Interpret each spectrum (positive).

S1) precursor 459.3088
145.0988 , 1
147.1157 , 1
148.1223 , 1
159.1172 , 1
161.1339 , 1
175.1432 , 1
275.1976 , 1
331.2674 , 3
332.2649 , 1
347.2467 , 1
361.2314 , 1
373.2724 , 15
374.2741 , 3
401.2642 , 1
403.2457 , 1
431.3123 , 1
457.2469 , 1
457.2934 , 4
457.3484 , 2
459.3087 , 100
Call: Ion formula probably C26H44NaO5+. Another ion of the same compound would help confirm this. Estimated probability 0.86. It comes off at 272 s.
Peak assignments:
- 373.2724 = C24H37O3+ (C2H7NaO2 lost)
- 403.2457 = C22H36NaO5+ (C4H8 lost)
- 431.3123 = C25H44NaO4+ (CO lost)
- 459.3087 = C26H44NaO5+ precursor

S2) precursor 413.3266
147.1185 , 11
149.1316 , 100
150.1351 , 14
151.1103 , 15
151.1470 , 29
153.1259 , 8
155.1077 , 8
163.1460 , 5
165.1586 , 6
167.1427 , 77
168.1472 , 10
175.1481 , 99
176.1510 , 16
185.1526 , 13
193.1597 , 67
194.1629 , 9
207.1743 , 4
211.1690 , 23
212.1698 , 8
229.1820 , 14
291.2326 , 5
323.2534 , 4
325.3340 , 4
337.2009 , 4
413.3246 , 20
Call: Likely formula C24H44O5 ([M+H]+, ion C24H45O5+). Likely class: Fatty Acyls. Estimated probability 0.87. It comes off at 273 s.
Peak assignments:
- 151.1470 = C11H19+
- 167.1427 = C11H19O+
- 175.1481 = C13H19+
- 185.1526 = C11H21O2+
- 207.1743 = C14H23O+
- 211.1690 = C13H23O2+
- 413.3246 = C24H45O5+ precursor
Ranked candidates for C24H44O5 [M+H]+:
- CCCCCCCCCCC(O)=CC(=O)OC(CCCCCCCC)CC(=O)O (in silico), p=6%
- CCCCCCCCCCC(=CC(=O)O)OC(=O)CC(O)CCCCCCCC (in silico), p=6%
- something else, p=88%

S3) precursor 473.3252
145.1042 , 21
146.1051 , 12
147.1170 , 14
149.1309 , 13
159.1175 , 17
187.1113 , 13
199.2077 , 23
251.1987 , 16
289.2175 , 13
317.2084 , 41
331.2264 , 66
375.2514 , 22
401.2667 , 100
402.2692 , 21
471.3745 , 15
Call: Ion formula probably C27H46NaO5+. Another ion of the same compound would help confirm this. Estimated probability 0.59. It comes off at 284 s.
Peak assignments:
- 187.1113 = C13H15O+
- 251.1987 = C14H28NaO2+
- 317.2084 = C18H30NaO3+
- 331.2264 = C21H31O3+
- 401.2667 = C23H38NaO4+ (C4H8O lost)

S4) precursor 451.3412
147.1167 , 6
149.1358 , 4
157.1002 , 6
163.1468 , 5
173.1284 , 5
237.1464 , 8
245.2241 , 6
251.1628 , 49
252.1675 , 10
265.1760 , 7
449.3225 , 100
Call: Ion formula probably C27H47O5+. This scan alone may not settle the call. It comes off at 291 s.

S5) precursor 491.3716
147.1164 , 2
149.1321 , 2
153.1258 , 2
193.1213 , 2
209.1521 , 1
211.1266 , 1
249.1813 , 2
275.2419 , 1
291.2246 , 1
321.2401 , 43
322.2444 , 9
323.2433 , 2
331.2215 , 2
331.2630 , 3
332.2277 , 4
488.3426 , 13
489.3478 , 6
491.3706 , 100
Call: Ion formula probably C30H51O5+. This scan alone may not settle the call. It comes off at 304 s.

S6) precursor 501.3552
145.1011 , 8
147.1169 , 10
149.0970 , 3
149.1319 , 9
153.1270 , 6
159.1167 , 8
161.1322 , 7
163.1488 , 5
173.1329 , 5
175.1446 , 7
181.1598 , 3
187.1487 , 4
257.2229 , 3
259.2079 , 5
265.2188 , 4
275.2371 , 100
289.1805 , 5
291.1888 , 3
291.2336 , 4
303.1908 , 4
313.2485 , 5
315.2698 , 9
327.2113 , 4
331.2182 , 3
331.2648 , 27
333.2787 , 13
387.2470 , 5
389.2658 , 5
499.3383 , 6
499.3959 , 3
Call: Ion formula probably C29H50NaO5+. Another ion of the same compound would help confirm this. Estimated probability 0.77. It comes off at 328 s.
Peak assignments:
- 153.1270 = C10H17O+
- 173.1329 = C13H17+
- 275.2371 = C19H31O+
- 333.2787 = C22H37O2+
- 389.2658 = C22H38NaO4+

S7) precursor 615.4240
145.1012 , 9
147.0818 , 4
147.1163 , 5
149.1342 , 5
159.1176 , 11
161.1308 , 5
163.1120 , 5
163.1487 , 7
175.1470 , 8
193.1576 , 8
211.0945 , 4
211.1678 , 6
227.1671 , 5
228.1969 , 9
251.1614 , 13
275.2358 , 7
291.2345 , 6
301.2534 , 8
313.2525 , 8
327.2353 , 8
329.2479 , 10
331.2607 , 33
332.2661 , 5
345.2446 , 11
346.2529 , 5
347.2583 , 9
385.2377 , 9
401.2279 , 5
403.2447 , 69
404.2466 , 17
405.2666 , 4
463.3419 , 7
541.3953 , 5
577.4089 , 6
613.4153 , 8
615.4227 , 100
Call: Ion formula probably C35H60NaO7+. Estimated probability 0.53. It comes off at 329 s.
Peak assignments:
- 163.1120 = C11H15O+
- 175.1470 = C13H19+
- 193.1576 = C13H21O+
- 211.0945 = C9H16NaO4+
- 251.1614 = C13H24NaO3+
- 275.2358 = C19H31O+
- 313.2525 = C22H33O+
- 329.2479 = C22H33O2+
- 331.2607 = C20H36NaO2+
- 347.2583 = C22H35O3+
- 403.2447 = C22H36NaO5+
- 463.3419 = C28H47O5+
- 577.4089 = C34H57O7+ (CH3Na lost)

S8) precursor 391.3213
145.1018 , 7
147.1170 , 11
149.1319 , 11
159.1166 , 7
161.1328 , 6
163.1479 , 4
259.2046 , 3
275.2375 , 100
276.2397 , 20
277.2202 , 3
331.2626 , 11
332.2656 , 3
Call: Likely formula C25H42O3 ([M+H]+, ion C25H43O3+). Estimated probability 0.79. It comes off at 331 s.
Peak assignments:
- 275.2375 = C19H31O+
- 331.2626 = C22H35O2+ (C3H8O lost)

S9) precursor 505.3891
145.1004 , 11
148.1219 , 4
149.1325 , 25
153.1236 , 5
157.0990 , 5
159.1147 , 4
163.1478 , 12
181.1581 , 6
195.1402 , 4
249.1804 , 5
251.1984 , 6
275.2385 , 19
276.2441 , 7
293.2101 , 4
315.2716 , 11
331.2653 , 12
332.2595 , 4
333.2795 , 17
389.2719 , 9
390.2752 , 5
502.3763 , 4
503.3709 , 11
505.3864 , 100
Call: Ion formula probably C31H53O5+. It comes off at 331 s.

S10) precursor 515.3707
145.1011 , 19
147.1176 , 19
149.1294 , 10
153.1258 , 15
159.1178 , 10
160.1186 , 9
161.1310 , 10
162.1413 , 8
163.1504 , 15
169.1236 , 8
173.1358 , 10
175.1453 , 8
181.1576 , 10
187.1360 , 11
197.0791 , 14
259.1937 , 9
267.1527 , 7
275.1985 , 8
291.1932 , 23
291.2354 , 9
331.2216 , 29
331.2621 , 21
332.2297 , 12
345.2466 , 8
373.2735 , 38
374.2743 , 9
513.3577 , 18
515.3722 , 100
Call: Ion formula probably C30H52NaO5+. Another ion of the same compound would help confirm this. Estimated probability 0.72. It comes off at 334 s.
Peak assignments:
- 153.1258 = C8H18NaO+
- 181.1576 = C12H21O+
- 197.0791 = C8H14NaO4+
- 275.1985 = C16H28NaO2+
- 291.1932 = C16H28NaO3+
- 331.2621 = C22H35O2+
- 373.2735 = C24H37O3+
- 515.3722 = C30H52NaO5+ precursor

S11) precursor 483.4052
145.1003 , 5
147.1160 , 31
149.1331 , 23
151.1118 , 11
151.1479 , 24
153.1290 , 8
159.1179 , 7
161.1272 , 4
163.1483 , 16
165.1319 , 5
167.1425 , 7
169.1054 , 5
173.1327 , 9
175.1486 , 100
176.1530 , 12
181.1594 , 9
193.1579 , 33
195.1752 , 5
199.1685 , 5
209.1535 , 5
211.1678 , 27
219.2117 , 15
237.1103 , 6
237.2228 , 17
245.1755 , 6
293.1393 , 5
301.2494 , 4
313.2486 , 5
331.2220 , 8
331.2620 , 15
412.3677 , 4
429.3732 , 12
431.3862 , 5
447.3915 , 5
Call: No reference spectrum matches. Formula: undetermined. Precursor loses 3 H2O to 429.3732. By mass alone: 173.1327 C13H17+, 167.1425 C11H19O+, 151.1479 C11H19+, 151.1118 C10H15O+. It comes off at 336 s.

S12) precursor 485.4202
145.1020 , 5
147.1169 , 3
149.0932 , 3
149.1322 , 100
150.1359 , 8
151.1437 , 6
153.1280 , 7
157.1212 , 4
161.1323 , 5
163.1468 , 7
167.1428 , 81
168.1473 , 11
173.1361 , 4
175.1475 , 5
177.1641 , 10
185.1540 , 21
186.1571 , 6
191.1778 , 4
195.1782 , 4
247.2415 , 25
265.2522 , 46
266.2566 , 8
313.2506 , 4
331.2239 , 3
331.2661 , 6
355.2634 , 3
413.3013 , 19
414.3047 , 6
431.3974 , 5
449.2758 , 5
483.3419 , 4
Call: Likely formula C29H56O5 ([M+H]+, ion C29H57O5+). Likely class: Fatty Acyls. Estimated probability 0.87. It comes off at 339 s.
Peak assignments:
- 153.1280 = C10H17O+
- 167.1428 = C11H19O+
- 175.1475 = C13H19+
- 177.1641 = C13H21+
- 185.1540 = C11H21O2+
- 247.2415 = C18H31+
- 265.2522 = C18H33O+

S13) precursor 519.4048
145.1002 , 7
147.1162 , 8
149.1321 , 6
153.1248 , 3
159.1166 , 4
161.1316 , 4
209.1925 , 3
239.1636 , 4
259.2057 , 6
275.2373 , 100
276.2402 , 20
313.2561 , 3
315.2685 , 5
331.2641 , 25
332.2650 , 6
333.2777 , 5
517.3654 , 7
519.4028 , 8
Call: Ion formula probably C32H55O5+. Estimated probability 0.84. It comes off at 343 s.
Peak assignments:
- 239.1636 = C14H23O3+
- 259.2057 = C18H27O+
- 275.2373 = C19H31O+
- 315.2685 = C22H35O+
- 333.2777 = C22H37O2+
- 519.4028 = C32H55O5+ precursor

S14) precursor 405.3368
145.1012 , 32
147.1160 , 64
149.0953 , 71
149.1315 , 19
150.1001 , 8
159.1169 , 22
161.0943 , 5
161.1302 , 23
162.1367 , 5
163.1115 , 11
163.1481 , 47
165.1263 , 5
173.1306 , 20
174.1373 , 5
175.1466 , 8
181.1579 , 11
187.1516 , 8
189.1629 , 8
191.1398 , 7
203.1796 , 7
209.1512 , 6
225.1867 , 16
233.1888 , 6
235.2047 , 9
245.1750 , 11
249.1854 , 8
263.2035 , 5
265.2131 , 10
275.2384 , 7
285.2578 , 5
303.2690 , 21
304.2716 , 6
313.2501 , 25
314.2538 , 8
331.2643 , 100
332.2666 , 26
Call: Ion formula C26H45O3+; adduct and structure open. Estimated probability 0.91. It comes off at 344 s.
Peak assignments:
- 149.0953 = C10H13O+
- 163.1115 = C11H15O+
- 165.1263 = C11H17O+
- 181.1579 = C12H21O+
- 189.1629 = C14H21+
- 203.1796 = C15H23+
- 233.1888 = C16H25O+
- 235.2047 = C16H27O+
- 249.1854 = C16H25O2+
- 285.2578 = C21H33+

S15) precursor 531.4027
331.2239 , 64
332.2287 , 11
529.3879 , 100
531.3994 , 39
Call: Ion formula probably C31H56NaO5+. Another ion of the same compound would help confirm this. It comes off at 351 s.

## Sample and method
Instrument: maXis
Material: synthetic acyl ester mixture with fatty acid C22:3
Method: LC-MS/MS, maXis Q-ToF, positive mode
Run type: standard
Study: Synthetic mixtures of acyl esters
MassIVE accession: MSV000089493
